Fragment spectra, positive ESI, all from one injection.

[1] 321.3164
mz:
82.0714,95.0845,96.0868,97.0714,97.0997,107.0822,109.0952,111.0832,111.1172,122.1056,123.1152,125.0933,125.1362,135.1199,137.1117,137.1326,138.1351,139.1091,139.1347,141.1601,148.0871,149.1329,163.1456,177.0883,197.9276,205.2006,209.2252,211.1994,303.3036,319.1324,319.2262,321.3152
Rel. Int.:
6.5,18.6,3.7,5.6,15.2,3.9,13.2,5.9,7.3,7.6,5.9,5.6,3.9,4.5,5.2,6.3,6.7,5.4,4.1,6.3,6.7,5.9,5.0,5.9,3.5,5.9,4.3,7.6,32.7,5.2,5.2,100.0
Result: Composition C22H41O+; not identified further. Elutes at 353 s.

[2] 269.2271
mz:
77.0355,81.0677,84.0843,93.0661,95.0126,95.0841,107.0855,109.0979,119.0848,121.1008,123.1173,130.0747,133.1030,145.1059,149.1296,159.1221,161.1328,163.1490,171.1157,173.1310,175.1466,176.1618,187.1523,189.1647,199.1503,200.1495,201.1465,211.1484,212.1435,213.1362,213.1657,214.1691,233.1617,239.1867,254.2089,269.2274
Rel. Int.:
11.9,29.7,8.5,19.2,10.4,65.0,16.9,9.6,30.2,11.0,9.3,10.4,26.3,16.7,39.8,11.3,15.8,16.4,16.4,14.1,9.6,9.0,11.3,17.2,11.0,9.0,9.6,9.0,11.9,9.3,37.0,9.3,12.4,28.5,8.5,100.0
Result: Best ion formula, uncertain: C20H29+. Elutes at 312 s.

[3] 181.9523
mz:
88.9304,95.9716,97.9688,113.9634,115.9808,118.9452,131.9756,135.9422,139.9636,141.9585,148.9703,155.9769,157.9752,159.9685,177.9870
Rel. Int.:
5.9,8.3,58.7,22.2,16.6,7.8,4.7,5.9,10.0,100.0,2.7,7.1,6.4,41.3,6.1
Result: Likely inorganic or metal-containing ion. Estimated probability 0.80. Elutes at 456 s.

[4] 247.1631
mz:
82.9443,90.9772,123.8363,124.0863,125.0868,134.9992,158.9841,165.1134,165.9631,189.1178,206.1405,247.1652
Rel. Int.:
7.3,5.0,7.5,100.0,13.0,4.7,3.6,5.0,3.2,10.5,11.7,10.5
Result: Possibly a dimer of the ion at 124.0863. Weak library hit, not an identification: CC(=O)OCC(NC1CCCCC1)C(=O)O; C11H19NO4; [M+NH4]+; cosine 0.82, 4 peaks. Elutes at 436 s.

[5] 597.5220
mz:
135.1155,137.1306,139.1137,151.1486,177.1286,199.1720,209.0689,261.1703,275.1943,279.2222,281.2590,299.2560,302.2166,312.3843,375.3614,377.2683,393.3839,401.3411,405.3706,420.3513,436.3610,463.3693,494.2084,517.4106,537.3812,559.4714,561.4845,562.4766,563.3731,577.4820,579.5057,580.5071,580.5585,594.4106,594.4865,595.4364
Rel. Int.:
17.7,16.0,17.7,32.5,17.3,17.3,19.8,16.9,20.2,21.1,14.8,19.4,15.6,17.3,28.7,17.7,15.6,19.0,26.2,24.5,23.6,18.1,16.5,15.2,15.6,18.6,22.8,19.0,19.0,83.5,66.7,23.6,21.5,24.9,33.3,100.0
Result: Neutral losses: H2O to 579.5057. By mass alone: 151.1486 C11H19+. Elutes at 350 s.

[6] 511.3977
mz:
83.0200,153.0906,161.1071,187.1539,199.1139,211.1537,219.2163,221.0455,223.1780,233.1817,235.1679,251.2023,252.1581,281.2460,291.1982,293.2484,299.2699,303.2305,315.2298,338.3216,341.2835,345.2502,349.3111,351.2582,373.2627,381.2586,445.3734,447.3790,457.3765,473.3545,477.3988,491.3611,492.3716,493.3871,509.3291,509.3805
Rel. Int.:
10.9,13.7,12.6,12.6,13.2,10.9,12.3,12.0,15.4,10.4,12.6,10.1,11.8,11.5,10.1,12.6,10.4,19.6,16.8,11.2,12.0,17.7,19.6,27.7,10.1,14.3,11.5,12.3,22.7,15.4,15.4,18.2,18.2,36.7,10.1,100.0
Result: Neutral losses: H2O to 493.3871, CH2O2 + H2O to 447.3790. Elutes at 305 s.

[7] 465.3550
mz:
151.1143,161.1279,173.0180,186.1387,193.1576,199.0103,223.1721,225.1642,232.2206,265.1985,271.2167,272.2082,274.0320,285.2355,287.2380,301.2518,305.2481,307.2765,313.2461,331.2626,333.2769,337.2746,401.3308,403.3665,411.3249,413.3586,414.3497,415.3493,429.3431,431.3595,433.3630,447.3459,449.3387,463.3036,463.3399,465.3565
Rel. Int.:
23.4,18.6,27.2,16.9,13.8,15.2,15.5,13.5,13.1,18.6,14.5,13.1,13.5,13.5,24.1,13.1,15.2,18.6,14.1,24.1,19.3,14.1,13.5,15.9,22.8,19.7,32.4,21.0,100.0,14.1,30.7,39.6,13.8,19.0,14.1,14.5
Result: Composition C28H49O5+; not identified further. This scan alone may not settle the call. Much of the strong signal is not assigned to this ion. Elutes at 299 s.

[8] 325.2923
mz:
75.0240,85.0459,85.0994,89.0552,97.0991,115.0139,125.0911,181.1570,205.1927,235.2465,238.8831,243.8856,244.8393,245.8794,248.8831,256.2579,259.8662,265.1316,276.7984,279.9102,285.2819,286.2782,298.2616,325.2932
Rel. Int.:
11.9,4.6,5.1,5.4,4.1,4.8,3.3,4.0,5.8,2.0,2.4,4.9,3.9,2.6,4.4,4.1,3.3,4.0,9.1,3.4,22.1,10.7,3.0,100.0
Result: By mass alone: 97.0991 C7H13+, 85.0994 C6H13+. Elutes at 348 s.

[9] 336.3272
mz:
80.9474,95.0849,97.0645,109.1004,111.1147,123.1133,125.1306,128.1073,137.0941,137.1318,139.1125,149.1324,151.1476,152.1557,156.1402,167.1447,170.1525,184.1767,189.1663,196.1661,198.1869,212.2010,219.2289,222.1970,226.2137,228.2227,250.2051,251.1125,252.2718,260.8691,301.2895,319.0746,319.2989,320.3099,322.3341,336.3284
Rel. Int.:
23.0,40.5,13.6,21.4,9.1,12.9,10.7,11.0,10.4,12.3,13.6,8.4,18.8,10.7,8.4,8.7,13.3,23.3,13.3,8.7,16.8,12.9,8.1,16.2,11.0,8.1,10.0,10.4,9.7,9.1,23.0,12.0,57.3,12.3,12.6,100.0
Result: A weak lead: FA 22:2 amide, C22H41NO, [M+H]+. Estimated probability 0.56. Elutes at 337 s.
Fragment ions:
95.0849: C7H11+
97.0645: C6H9O+
109.1004: C8H13+
111.1147: C8H15+
125.1306: C9H17+
128.1073: C7H14NO+
137.0941: C9H13O+
137.1318: C10H17+
139.1125: C9H15O+
149.1324: C11H17+
151.1476: C11H19+
170.1525: C10H20NO+
198.1869: C12H24NO+
212.2010: C13H26NO+
226.2137: C14H28NO+
301.2895: C22H37+
319.2989: C22H39O+
336.3284: C22H42NO+ (precursor)

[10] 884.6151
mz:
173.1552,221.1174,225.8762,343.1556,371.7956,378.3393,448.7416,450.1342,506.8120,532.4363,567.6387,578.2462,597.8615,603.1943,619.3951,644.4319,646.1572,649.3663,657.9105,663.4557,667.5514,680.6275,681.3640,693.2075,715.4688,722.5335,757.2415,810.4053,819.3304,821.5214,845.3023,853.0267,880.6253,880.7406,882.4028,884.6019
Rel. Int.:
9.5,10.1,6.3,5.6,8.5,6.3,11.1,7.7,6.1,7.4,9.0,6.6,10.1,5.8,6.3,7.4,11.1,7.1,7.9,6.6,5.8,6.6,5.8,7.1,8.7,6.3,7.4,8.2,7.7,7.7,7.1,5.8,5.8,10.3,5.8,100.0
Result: Composition C46H87NNaO13+; not identified further. This ion alone may not settle the call. Elutes at 364 s.

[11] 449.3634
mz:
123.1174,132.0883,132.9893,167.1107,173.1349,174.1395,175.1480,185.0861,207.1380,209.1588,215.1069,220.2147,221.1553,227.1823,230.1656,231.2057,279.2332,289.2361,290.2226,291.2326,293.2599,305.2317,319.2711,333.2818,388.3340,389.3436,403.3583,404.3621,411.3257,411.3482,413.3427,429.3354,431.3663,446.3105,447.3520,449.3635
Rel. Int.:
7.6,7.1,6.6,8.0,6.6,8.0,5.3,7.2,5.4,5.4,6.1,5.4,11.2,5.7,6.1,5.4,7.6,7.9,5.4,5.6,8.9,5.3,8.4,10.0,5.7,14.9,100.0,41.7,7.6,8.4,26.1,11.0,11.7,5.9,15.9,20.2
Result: Best ion formula, uncertain: C28H49O4+. Estimated probability 0.56. Elutes at 321 s.
Fragment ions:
123.1174: C9H15+
175.1480: C13H19+
207.1380: C13H19O2+
215.1069: C14H15O2+
221.1553: C14H21O2+
279.2332: C18H31O2+
289.2361: C16H33O4+
291.2326: C19H31O2+
389.3436: C26H45O2+
403.3583: C27H47O2+
411.3482: C25H47O4+
413.3427: C28H45O2+
449.3635: C28H49O4+ (precursor)

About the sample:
Sample origin: Homo sapiens
Mass spectrometer: maXis
Preparation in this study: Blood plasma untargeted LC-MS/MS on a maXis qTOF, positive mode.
Clinical group: after antibiotics
Treatment: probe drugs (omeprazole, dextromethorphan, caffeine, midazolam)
Material: blood plasma
Method: LC-MS/MS positive mode maXis
Time: 120 min after dosing
Data set: INN - Drug Metabolism Blood
